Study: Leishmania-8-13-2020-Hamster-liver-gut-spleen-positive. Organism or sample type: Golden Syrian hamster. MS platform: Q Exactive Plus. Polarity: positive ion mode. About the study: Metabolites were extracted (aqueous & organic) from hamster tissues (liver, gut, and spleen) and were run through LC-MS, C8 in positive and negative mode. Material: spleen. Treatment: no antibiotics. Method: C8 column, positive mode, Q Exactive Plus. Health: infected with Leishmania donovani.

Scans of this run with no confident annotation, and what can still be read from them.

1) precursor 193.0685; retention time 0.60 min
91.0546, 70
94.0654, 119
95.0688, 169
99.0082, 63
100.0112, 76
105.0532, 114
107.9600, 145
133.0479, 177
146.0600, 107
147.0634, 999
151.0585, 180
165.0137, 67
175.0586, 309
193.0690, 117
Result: Composition C10H10NO3+; not identified further. What was isolated is the M+1 isotope of that ion.

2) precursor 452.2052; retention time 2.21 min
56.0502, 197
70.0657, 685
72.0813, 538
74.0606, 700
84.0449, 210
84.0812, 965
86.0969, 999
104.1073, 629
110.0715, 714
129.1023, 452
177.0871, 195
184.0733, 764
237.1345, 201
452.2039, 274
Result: By mass alone: 110.0715 C5H8N3+, 104.1073 C5H14NO+, 86.0969 C5H12N+, 84.0812 C5H10N+, 84.0449 C4H6NO+, 74.0606 C3H8NO+, 72.0813 C4H10N+, 70.0657 C4H8N+, 56.0502 C3H6N+. Possible markers: 110.0715 (histidine immonium), 104.1073 (choline), 84.0812 (lysine or pipecolate immonium).

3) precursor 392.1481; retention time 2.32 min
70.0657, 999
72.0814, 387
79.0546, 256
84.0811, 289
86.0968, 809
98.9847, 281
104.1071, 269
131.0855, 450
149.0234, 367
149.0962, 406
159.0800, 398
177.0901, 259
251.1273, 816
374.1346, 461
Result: Formula candidates: C15H26N3O7S+, score 0.28. By mass alone: 131.0855 C10H11+, 104.1071 C5H14NO+, 86.0968 C5H12N+, 84.0811 C5H10N+, 79.0546 C6H7+, 72.0814 C4H10N+, 70.0657 C4H8N+. Possible markers: 104.1071 (choline), 84.0811 (lysine or pipecolate immonium), 70.0657 (proline immonium).

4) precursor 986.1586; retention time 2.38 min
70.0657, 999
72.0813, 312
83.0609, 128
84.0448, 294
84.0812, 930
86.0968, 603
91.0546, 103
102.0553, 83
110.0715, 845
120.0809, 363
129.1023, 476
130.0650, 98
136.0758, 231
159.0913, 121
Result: By mass alone: 159.0913 C10H11N2+, 130.0650 C9H8N+, 120.0809 C8H10N+, 110.0715 C5H8N3+, 102.0553 C4H8NO2+, 91.0546 C7H7+, 86.0968 C5H12N+, 84.0812 C5H10N+, 84.0448 C4H6NO+, 83.0609 C4H7N2+, 72.0813 C4H10N+, 70.0657 C4H8N+. Possible markers: 120.0809 (phenylalanine immonium), 110.0715 (histidine immonium), 86.0968 (leucine or isoleucine immonium).

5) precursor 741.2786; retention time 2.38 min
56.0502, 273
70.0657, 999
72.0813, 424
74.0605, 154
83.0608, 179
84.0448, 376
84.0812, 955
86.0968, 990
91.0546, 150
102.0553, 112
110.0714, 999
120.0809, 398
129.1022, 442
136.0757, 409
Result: By mass alone: 120.0809 C8H10N+, 110.0714 C5H8N3+, 102.0553 C4H8NO2+, 91.0546 C7H7+, 86.0968 C5H12N+, 84.0812 C5H10N+, 84.0448 C4H6NO+, 83.0608 C4H7N2+, 74.0605 C3H8NO+, 72.0813 C4H10N+, 70.0657 C4H8N+, 56.0502 C3H6N+. Possible markers: 120.0809 (phenylalanine immonium), 110.0714 (histidine immonium), 91.0546 (benzyl or tropylium).

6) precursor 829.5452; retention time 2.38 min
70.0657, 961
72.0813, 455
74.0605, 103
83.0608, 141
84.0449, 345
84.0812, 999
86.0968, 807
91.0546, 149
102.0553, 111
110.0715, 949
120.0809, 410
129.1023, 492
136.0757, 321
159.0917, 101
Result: By mass alone: 159.0917 C10H11N2+, 120.0809 C8H10N+, 110.0715 C5H8N3+, 102.0553 C4H8NO2+, 91.0546 C7H7+, 86.0968 C5H12N+, 84.0812 C5H10N+, 84.0449 C4H6NO+, 83.0608 C4H7N2+, 74.0605 C3H8NO+, 72.0813 C4H10N+, 70.0657 C4H8N+. Possible markers: 120.0809 (phenylalanine immonium), 110.0715 (histidine immonium), 86.0968 (leucine or isoleucine immonium).

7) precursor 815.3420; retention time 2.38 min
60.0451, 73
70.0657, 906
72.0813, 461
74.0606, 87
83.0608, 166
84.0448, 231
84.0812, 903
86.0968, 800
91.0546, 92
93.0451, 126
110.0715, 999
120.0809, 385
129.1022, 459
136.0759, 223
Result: By mass alone: 120.0809 C8H10N+, 110.0715 C5H8N3+, 93.0451 C5H5N2+, 91.0546 C7H7+, 86.0968 C5H12N+, 84.0812 C5H10N+, 84.0448 C4H6NO+, 83.0608 C4H7N2+, 74.0606 C3H8NO+, 72.0813 C4H10N+, 70.0657 C4H8N+, 60.0451 C2H6NO+. Possible markers: 120.0809 (phenylalanine immonium), 110.0715 (histidine immonium), 86.0968 (leucine or isoleucine immonium).

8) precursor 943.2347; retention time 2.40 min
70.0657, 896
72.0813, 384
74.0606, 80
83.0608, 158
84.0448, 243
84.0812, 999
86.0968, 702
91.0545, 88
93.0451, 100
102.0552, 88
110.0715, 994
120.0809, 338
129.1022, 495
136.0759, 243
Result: By mass alone: 136.0759 C8H10NO+, 120.0809 C8H10N+, 110.0715 C5H8N3+, 102.0552 C4H8NO2+, 93.0451 C5H5N2+, 91.0545 C7H7+, 86.0968 C5H12N+, 84.0812 C5H10N+, 84.0448 C4H6NO+, 83.0608 C4H7N2+, 74.0606 C3H8NO+, 72.0813 C4H10N+, 70.0657 C4H8N+. Possible markers: 136.0759 (tyrosine immonium), 120.0809 (phenylalanine immonium), 110.0715 (histidine immonium).

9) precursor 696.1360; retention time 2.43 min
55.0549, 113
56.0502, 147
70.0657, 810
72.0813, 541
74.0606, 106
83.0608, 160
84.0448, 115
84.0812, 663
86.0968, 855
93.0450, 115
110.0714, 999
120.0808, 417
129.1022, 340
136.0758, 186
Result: By mass alone: 120.0808 C8H10N+, 110.0714 C5H8N3+, 93.0450 C5H5N2+, 86.0968 C5H12N+, 84.0812 C5H10N+, 84.0448 C4H6NO+, 83.0608 C4H7N2+, 74.0606 C3H8NO+, 72.0813 C4H10N+, 70.0657 C4H8N+, 56.0502 C3H6N+, 55.0549 C4H7+. Possible markers: 120.0808 (phenylalanine immonium), 110.0714 (histidine immonium), 86.0968 (leucine or isoleucine immonium).

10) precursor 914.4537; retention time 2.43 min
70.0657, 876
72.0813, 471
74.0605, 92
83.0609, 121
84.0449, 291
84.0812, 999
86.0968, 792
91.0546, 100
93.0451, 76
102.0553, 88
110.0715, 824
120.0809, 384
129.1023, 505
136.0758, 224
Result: By mass alone: 120.0809 C8H10N+, 110.0715 C5H8N3+, 102.0553 C4H8NO2+, 93.0451 C5H5N2+, 91.0546 C7H7+, 86.0968 C5H12N+, 84.0812 C5H10N+, 84.0449 C4H6NO+, 83.0609 C4H7N2+, 74.0605 C3H8NO+, 72.0813 C4H10N+, 70.0657 C4H8N+. Possible markers: 120.0809 (phenylalanine immonium), 110.0715 (histidine immonium), 86.0968 (leucine or isoleucine immonium).

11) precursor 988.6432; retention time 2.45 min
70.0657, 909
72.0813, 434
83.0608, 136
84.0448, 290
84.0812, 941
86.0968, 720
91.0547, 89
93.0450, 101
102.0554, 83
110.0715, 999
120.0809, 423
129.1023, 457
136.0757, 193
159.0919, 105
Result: By mass alone: 159.0919 C10H11N2+, 120.0809 C8H10N+, 110.0715 C5H8N3+, 102.0554 C4H8NO2+, 93.0450 C5H5N2+, 91.0547 C7H7+, 86.0968 C5H12N+, 84.0812 C5H10N+, 84.0448 C4H6NO+, 83.0608 C4H7N2+, 72.0813 C4H10N+, 70.0657 C4H8N+. Possible markers: 120.0809 (phenylalanine immonium), 110.0715 (histidine immonium), 86.0968 (leucine or isoleucine immonium).

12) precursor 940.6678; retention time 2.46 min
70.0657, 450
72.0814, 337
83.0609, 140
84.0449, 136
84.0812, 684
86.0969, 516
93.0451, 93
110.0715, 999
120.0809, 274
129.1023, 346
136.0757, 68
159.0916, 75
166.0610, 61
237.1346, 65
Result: By mass alone: 159.0916 C10H11N2+, 120.0809 C8H10N+, 110.0715 C5H8N3+, 93.0451 C5H5N2+, 86.0969 C5H12N+, 84.0812 C5H10N+, 84.0449 C4H6NO+, 83.0609 C4H7N2+, 72.0814 C4H10N+, 70.0657 C4H8N+. Possible markers: 120.0809 (phenylalanine immonium), 110.0715 (histidine immonium), 86.0969 (leucine or isoleucine immonium).

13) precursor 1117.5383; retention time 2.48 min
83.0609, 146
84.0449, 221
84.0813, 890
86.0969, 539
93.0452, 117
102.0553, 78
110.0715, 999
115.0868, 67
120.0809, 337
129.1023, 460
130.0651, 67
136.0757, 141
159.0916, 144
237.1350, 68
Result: By mass alone: 159.0916 C10H11N2+, 130.0651 C9H8N+, 120.0809 C8H10N+, 115.0868 C5H11N2O+, 110.0715 C5H8N3+, 102.0553 C4H8NO2+, 93.0452 C5H5N2+, 86.0969 C5H12N+, 84.0813 C5H10N+, 84.0449 C4H6NO+, 83.0609 C4H7N2+. Possible markers: 120.0809 (phenylalanine immonium), 110.0715 (histidine immonium), 86.0969 (leucine or isoleucine immonium).

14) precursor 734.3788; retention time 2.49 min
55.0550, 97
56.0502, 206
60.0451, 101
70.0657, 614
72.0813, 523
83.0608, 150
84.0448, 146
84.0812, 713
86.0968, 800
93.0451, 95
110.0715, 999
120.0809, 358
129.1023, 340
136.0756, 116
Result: By mass alone: 120.0809 C8H10N+, 110.0715 C5H8N3+, 93.0451 C5H5N2+, 86.0968 C5H12N+, 84.0812 C5H10N+, 84.0448 C4H6NO+, 83.0608 C4H7N2+, 72.0813 C4H10N+, 70.0657 C4H8N+, 60.0451 C2H6NO+, 56.0502 C3H6N+, 55.0550 C4H7+. Possible markers: 120.0809 (phenylalanine immonium), 110.0715 (histidine immonium), 86.0968 (leucine or isoleucine immonium).

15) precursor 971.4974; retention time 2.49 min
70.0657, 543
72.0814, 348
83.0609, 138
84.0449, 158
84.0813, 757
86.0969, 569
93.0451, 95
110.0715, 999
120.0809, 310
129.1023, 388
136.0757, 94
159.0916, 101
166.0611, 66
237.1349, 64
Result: By mass alone: 159.0916 C10H11N2+, 120.0809 C8H10N+, 110.0715 C5H8N3+, 93.0451 C5H5N2+, 86.0969 C5H12N+, 84.0813 C5H10N+, 84.0449 C4H6NO+, 83.0609 C4H7N2+, 72.0814 C4H10N+, 70.0657 C4H8N+. Possible markers: 120.0809 (phenylalanine immonium), 110.0715 (histidine immonium), 86.0969 (leucine or isoleucine immonium).

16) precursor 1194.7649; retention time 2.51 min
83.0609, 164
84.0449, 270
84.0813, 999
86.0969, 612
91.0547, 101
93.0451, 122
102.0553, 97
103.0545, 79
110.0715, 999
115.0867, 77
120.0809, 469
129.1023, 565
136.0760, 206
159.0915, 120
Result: By mass alone: 159.0915 C10H11N2+, 136.0760 C8H10NO+, 120.0809 C8H10N+, 115.0867 C5H11N2O+, 110.0715 C5H8N3+, 103.0545 C8H7+, 102.0553 C4H8NO2+, 93.0451 C5H5N2+, 91.0547 C7H7+, 86.0969 C5H12N+, 84.0813 C5H10N+, 84.0449 C4H6NO+, 83.0609 C4H7N2+. Possible markers: 136.0760 (tyrosine immonium), 120.0809 (phenylalanine immonium), 110.0715 (histidine immonium).

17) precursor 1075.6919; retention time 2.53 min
83.0609, 197 "C4H7N2+"
84.0449, 384 "C4H6NO+"
84.0812, 987 "C5H10N+"
86.0969, 877 "C5H12N+"
91.0546, 130 "C7H7+"
93.0451, 113 "C5H5N2+"
101.0712, 90 "C4H9N2O+"
102.0552, 106 "C4H8NO2+"
110.0715, 999
115.0868, 91 "C5H11N2O+"
120.0809, 556 "C8H10N+"
129.1023, 570 "C6H13N2O+"
136.0758, 301 "C8H10NO+"
159.0916, 120 "C10H11N2+"
Result: Composition C52H105N2O16P2+; not identified further. Another ion of the same compound would help confirm this.

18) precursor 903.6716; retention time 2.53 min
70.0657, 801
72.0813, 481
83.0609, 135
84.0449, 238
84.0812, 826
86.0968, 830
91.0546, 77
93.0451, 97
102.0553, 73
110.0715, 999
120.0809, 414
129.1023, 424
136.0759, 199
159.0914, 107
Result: By mass alone: 159.0914 C10H11N2+, 120.0809 C8H10N+, 110.0715 C5H8N3+, 102.0553 C4H8NO2+, 93.0451 C5H5N2+, 91.0546 C7H7+, 86.0968 C5H12N+, 84.0812 C5H10N+, 84.0449 C4H6NO+, 83.0609 C4H7N2+, 72.0813 C4H10N+, 70.0657 C4H8N+. Possible markers: 120.0809 (phenylalanine immonium), 110.0715 (histidine immonium), 86.0968 (leucine or isoleucine immonium).

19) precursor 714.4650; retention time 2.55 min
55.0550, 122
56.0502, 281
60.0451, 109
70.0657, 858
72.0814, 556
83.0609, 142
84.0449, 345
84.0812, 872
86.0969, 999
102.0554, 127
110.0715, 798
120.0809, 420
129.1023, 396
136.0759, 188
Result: By mass alone: 120.0809 C8H10N+, 110.0715 C5H8N3+, 102.0554 C4H8NO2+, 86.0969 C5H12N+, 84.0812 C5H10N+, 84.0449 C4H6NO+, 83.0609 C4H7N2+, 72.0814 C4H10N+, 70.0657 C4H8N+, 60.0451 C2H6NO+, 56.0502 C3H6N+, 55.0550 C4H7+. Possible markers: 120.0809 (phenylalanine immonium), 110.0715 (histidine immonium), 84.0812 (lysine or pipecolate immonium).

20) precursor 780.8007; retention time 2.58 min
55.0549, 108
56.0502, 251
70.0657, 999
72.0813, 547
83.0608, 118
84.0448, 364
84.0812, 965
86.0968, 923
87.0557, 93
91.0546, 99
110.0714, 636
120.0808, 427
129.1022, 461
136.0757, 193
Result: By mass alone: 120.0808 C8H10N+, 110.0714 C5H8N3+, 91.0546 C7H7+, 87.0557 C3H7N2O+, 86.0968 C5H12N+, 84.0812 C5H10N+, 84.0448 C4H6NO+, 83.0608 C4H7N2+, 72.0813 C4H10N+, 70.0657 C4H8N+, 56.0502 C3H6N+, 55.0549 C4H7+. Possible markers: 120.0808 (phenylalanine immonium), 110.0714 (histidine immonium), 84.0812 (lysine or pipecolate immonium).

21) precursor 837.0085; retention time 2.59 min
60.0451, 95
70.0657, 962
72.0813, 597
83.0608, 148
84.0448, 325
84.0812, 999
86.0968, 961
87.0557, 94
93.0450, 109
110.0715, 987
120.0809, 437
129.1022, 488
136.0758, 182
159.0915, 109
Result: By mass alone: 159.0915 C10H11N2+, 120.0809 C8H10N+, 110.0715 C5H8N3+, 93.0450 C5H5N2+, 87.0557 C3H7N2O+, 86.0968 C5H12N+, 84.0812 C5H10N+, 84.0448 C4H6NO+, 83.0608 C4H7N2+, 72.0813 C4H10N+, 70.0657 C4H8N+, 60.0451 C2H6NO+. Possible markers: 120.0809 (phenylalanine immonium), 110.0715 (histidine immonium), 84.0812 (lysine or pipecolate immonium).

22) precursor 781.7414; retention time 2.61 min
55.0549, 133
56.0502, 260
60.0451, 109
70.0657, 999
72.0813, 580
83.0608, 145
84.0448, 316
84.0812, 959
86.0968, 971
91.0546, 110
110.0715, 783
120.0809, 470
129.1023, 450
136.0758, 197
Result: By mass alone: 120.0809 C8H10N+, 110.0715 C5H8N3+, 91.0546 C7H7+, 86.0968 C5H12N+, 84.0812 C5H10N+, 84.0448 C4H6NO+, 83.0608 C4H7N2+, 72.0813 C4H10N+, 70.0657 C4H8N+, 60.0451 C2H6NO+, 56.0502 C3H6N+, 55.0549 C4H7+. Possible markers: 120.0809 (phenylalanine immonium), 110.0715 (histidine immonium), 84.0812 (lysine or pipecolate immonium).

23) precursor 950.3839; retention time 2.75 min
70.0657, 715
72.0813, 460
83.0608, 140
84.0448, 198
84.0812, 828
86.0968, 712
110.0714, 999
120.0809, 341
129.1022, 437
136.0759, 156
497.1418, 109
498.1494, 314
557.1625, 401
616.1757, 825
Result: By mass alone: 120.0809 C8H10N+, 110.0714 C5H8N3+, 86.0968 C5H12N+, 84.0812 C5H10N+, 84.0448 C4H6NO+, 83.0608 C4H7N2+, 72.0813 C4H10N+, 70.0657 C4H8N+. Possible markers: 120.0809 (phenylalanine immonium), 110.0714 (histidine immonium), 84.0812 (lysine or pipecolate immonium).

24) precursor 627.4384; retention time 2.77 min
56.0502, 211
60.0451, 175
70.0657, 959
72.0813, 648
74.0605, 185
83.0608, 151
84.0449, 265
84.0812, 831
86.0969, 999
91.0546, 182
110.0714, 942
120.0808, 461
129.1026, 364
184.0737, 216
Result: By mass alone: 129.1026 C6H13N2O+, 120.0808 C8H10N+, 110.0714 C5H8N3+, 91.0546 C7H7+, 86.0969 C5H12N+, 84.0812 C5H10N+, 84.0449 C4H6NO+, 83.0608 C4H7N2+, 74.0605 C3H8NO+, 72.0813 C4H10N+, 70.0657 C4H8N+, 60.0451 C2H6NO+, 56.0502 C3H6N+. Possible markers: 120.0808 (phenylalanine immonium), 110.0714 (histidine immonium), 91.0546 (benzyl or tropylium).

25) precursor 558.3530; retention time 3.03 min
67.0549, 260 "C5H7+"
69.0705, 89 "C5H9+"
79.0548, 157 "C6H7+"
81.0704, 235 "C6H9+"
86.0969, 123 "C5H12N+"
91.0546, 156 "C7H7+"
93.0703, 181 "C7H9+"
95.0859, 172 "C7H11+"
104.1073, 153 "C5H14NO+"
105.0701, 92 "C8H9+"
184.0734, 209 "C5H15NO4P+"
417.3374, 999 "C27H45O3+"
498.1456, 225
499.1532, 330
Result: Composition C29H53NO7P+; not identified further. Class: Glycerophospholipids. This scan alone may not settle the call.

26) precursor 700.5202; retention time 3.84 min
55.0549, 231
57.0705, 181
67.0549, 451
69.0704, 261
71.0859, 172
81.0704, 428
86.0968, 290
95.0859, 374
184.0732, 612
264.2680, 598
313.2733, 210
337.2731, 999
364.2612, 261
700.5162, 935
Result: By mass alone: 95.0859 C7H11+, 86.0968 C5H12N+, 81.0704 C6H9+, 71.0859 C5H11+, 69.0704 C5H9+, 67.0549 C5H7+, 57.0705 C4H9+, 55.0549 C4H7+.

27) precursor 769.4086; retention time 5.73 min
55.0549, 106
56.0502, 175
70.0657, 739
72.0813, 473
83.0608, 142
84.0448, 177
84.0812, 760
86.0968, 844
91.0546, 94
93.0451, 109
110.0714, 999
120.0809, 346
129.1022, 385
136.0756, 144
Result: By mass alone: 120.0809 C8H10N+, 110.0714 C5H8N3+, 93.0451 C5H5N2+, 91.0546 C7H7+, 86.0968 C5H12N+, 84.0812 C5H10N+, 84.0448 C4H6NO+, 83.0608 C4H7N2+, 72.0813 C4H10N+, 70.0657 C4H8N+, 56.0502 C3H6N+, 55.0549 C4H7+. Possible markers: 120.0809 (phenylalanine immonium), 110.0714 (histidine immonium), 84.0812 (lysine or pipecolate immonium).

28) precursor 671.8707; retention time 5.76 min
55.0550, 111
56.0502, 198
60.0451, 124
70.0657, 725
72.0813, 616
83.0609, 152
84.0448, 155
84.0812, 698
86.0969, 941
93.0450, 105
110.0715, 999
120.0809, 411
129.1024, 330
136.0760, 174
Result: By mass alone: 136.0760 C8H10NO+, 120.0809 C8H10N+, 110.0715 C5H8N3+, 93.0450 C5H5N2+, 86.0969 C5H12N+, 84.0812 C5H10N+, 84.0448 C4H6NO+, 83.0609 C4H7N2+, 72.0813 C4H10N+, 70.0657 C4H8N+, 60.0451 C2H6NO+, 56.0502 C3H6N+, 55.0550 C4H7+. Possible markers: 136.0760 (tyrosine immonium), 120.0809 (phenylalanine immonium), 110.0715 (histidine immonium).

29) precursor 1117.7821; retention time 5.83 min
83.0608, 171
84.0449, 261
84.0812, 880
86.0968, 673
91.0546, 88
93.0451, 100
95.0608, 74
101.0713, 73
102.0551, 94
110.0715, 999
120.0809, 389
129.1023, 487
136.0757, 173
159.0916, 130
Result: By mass alone: 159.0916 C10H11N2+, 120.0809 C8H10N+, 110.0715 C5H8N3+, 102.0551 C4H8NO2+, 101.0713 C4H9N2O+, 95.0608 C5H7N2+, 93.0451 C5H5N2+, 91.0546 C7H7+, 86.0968 C5H12N+, 84.0812 C5H10N+, 84.0449 C4H6NO+, 83.0608 C4H7N2+. Possible markers: 120.0809 (phenylalanine immonium), 110.0715 (histidine immonium), 84.0812 (lysine or pipecolate immonium).
